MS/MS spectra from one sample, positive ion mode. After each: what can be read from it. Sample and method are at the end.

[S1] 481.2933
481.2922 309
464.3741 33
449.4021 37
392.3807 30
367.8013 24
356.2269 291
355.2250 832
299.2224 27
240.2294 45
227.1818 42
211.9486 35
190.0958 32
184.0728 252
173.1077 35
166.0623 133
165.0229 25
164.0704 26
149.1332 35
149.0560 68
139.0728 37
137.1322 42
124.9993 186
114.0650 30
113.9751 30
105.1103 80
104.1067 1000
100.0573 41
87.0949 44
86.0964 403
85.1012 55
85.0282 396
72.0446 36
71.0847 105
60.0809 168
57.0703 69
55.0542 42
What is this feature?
Fragments with one fitting formula: 104.1067 C5H14NO+, 86.0964 C5H12N+, 85.0282 C4H5O2+, 71.0847 C5H11+, 60.0809 C3H10N+. No formula scored well. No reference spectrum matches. RT = 6.3 min

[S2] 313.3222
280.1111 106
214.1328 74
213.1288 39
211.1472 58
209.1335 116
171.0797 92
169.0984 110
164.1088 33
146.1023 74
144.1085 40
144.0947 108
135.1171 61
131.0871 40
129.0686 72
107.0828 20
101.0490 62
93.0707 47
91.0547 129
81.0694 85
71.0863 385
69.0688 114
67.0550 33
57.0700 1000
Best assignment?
Likely formula C19H40N2O ([M+H]+, ion C19H41N2O+). A better scan would help confirm this. RT = 6.7 min.
Chance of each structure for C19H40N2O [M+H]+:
  0.24 octadecylurea, CCCCCCCCCCCCCCCCCCNC(N)=O
  0.76 other

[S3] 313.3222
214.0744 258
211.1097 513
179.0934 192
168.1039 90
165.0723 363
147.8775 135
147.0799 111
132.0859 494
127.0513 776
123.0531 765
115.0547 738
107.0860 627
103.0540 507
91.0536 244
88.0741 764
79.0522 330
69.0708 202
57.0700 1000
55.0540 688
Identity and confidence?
Best ion formula, uncertain: C19H41N2O+. A better scan would help confirm this. Some main peaks are unassigned, so the spectrum may be mixed. RT = 6.7 min

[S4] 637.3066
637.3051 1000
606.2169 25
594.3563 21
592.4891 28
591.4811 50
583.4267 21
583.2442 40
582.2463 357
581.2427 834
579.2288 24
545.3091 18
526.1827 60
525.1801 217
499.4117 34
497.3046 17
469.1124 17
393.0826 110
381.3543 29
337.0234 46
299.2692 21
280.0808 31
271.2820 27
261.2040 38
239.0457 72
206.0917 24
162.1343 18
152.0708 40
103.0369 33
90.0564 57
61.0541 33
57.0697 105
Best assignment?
Losses from the precursor: C4H8 to 581.2427. Likely formula C33H50O8P2 ([M+H]+, ion C33H51O8P2+). A better scan would help confirm this. RT = 7.1 min.
Chance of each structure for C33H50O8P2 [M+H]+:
  0.35 CC(C)(C)c1ccc(OP2(=O)OCC3(CO2)COP(=O)(Oc2ccc(C(C)(C)C)cc2C(C)(C)C)OC3)c(C(C)(C)C)c1
  0.65 other

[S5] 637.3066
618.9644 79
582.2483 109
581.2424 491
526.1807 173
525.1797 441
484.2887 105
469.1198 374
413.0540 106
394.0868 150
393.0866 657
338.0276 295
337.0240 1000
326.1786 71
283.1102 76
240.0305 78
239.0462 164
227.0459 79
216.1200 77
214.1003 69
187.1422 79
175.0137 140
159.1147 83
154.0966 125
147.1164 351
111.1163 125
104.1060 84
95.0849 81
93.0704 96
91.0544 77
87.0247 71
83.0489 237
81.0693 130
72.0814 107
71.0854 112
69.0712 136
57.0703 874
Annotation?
Losses from the precursor: C4H8 to 581.2424. Likely formula C33H50O8P2 ([M+H]+, ion C33H51O8P2+). RT = 7.1 min.
Chance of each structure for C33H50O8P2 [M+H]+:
  0.48 CC(C)(C)c1ccc(OP2(=O)OCC3(CO2)COP(=O)(Oc2ccc(C(C)(C)C)cc2C(C)(C)C)OC3)c(C(C)(C)C)c1
  0.52 other

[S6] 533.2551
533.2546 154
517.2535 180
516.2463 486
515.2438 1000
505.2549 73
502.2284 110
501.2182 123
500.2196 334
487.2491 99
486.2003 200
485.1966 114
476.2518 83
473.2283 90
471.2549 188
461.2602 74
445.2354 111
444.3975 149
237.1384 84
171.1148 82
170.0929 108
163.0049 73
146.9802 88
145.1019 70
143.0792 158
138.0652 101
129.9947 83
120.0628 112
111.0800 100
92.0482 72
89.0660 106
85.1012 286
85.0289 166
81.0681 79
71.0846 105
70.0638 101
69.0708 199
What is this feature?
Losses from the precursor: H2O to 515.2438. Best ion formula, uncertain: C33H33N4O3+. RT = 7.3 min

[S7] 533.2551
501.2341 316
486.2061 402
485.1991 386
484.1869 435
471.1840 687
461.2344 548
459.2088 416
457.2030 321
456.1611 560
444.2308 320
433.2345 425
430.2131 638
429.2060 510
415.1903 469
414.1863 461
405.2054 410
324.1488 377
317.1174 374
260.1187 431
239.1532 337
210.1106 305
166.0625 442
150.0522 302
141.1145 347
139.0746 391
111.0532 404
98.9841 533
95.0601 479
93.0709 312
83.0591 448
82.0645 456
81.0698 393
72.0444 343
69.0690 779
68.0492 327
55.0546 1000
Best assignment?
Likely formula C33H32N4O3 ([M+H]+, ion C33H33N4O3+). Class: Tetrapyrroles and derivatives. A better scan would help confirm this. RT = 7.3 min

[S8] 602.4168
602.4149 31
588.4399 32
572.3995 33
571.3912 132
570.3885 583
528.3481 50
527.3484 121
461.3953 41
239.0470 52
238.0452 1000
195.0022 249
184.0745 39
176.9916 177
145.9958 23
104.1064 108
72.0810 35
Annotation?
Losses from the precursor: CH4O to 570.3885. Best ion formula, uncertain: C32H61NO7P+. A better scan would help confirm this. RT = 7.5 min

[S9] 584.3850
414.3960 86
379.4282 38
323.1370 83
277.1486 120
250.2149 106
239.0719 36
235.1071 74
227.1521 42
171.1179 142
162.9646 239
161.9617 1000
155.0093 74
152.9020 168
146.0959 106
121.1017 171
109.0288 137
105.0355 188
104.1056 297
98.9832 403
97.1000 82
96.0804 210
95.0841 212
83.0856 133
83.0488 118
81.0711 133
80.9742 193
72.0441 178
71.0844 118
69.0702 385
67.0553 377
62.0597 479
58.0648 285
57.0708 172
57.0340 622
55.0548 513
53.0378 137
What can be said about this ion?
Fragments with one fitting formula: 69.0702 C5H9+, 62.0597 C2H8NO+, 58.0648 C3H8N+, 57.0340 C3H5O+, 55.0548 C4H7+. No formula scored well. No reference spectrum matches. RT = 7.8 min

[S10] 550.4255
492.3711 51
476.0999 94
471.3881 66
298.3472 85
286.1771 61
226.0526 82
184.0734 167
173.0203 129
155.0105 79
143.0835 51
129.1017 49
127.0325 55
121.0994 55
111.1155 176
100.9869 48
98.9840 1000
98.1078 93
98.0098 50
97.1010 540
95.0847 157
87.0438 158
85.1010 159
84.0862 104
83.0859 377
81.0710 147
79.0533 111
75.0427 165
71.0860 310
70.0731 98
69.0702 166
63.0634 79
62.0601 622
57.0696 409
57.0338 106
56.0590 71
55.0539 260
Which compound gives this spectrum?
Likely the lipid LPE O-24:1 (C29H60NO6P, [M+H]+). RT = 8.3 min

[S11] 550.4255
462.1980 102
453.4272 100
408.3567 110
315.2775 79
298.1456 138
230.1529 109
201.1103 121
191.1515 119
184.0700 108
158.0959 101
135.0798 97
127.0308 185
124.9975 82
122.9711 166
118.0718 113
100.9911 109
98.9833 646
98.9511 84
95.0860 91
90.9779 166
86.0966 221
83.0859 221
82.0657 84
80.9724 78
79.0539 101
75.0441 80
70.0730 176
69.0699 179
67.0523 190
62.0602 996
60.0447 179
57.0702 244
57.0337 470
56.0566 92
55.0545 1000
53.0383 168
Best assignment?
Tentatively the lipid LPE O-24:1 (C29H60NO6P, [M+H]+). A better scan would help confirm this. RT = 8.3 min

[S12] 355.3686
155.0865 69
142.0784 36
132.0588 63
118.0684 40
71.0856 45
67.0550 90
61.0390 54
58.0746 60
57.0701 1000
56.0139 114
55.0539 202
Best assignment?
Likely formula C22H46N2O ([M+H]+, ion C22H47N2O+). A better scan would help confirm this. RT = 8.4 min

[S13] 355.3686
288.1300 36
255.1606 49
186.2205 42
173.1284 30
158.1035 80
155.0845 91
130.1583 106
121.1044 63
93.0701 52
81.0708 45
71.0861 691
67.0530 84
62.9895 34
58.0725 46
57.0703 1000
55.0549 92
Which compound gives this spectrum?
Peaks explained: 71.0861 C5H11+, 57.0703 C4H9+. Likely formula C22H46N2O ([M+H]+, ion C22H47N2O+). RT = 8.4 min

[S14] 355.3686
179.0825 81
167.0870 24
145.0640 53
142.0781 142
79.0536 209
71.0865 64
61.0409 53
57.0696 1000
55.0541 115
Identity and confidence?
Likely formula C22H46N2O ([M+H]+, ion C22H47N2O+). A better scan would help confirm this. RT = 8.4 min

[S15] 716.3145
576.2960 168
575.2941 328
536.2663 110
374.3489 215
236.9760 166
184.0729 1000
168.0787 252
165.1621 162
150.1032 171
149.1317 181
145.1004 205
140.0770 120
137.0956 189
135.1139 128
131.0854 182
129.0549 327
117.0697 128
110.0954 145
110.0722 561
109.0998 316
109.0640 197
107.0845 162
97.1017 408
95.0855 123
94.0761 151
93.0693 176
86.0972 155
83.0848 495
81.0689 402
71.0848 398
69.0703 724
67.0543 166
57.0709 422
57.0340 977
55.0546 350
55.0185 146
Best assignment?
Losses from the precursor: C2H8NO4P to 575.2941. Fragments with one fitting formula: 97.1017 C7H13+, 83.0848 C6H11+, 81.0689 C6H9+, 69.0703 C5H9+, 57.0340 C3H5O+. Candidate ion formulas, none certain: C33H50NO16+ (86% of fragment height). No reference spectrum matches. RT = 8.5 min

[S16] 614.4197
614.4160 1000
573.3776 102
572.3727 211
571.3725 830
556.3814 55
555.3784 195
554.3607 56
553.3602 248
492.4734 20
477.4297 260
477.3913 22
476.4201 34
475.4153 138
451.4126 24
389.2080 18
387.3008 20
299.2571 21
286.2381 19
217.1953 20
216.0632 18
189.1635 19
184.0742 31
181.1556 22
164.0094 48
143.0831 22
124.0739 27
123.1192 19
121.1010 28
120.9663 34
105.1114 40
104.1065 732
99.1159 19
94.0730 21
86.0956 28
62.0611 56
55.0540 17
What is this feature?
Losses from the precursor: C3H6 to 572.3727. Tentatively the lipid LPE 26:1 (C31H62NO7P, [M+Na]+). A better scan would help confirm this. RT = 8.5 min

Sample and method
Organism: Tunicata
Instrument: 6545 Q-TOF LC/MS
Preparation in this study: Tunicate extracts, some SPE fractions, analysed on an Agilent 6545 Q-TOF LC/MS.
Method: Agilent 6545 Q-TOF LC/MS
Material: tunicate
Title: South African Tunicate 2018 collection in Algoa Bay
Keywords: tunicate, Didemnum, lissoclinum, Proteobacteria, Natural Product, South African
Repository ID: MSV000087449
